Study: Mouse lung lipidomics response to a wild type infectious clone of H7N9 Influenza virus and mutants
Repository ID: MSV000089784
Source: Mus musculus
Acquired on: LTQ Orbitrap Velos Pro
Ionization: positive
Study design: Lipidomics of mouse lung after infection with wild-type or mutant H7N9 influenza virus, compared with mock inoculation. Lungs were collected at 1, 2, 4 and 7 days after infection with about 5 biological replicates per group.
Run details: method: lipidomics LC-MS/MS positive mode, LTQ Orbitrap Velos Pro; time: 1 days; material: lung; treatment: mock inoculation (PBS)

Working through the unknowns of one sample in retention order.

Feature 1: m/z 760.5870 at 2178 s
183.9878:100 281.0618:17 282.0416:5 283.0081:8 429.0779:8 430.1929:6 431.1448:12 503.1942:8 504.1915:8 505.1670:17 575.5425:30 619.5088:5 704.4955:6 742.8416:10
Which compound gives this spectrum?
Best ion formula, uncertain: C42H83NO8P+. This scan alone may not settle the call.

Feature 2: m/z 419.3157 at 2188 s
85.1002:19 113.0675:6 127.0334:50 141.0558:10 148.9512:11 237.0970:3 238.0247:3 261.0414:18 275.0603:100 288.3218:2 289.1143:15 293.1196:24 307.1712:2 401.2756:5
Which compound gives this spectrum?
Best ion formula, uncertain: C26H43O4+. This scan alone may not settle the call. Much of the strong signal is not assigned to this ion.

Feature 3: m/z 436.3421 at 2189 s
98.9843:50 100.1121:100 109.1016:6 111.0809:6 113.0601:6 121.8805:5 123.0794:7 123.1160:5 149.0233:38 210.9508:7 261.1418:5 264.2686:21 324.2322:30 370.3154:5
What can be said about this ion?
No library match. No formula scored well. Low-mass fragments fit 113.0601 C6H9O2+, 111.0809 C7H11O+, 109.1016 C8H13+, 100.1121 C6H14N+.
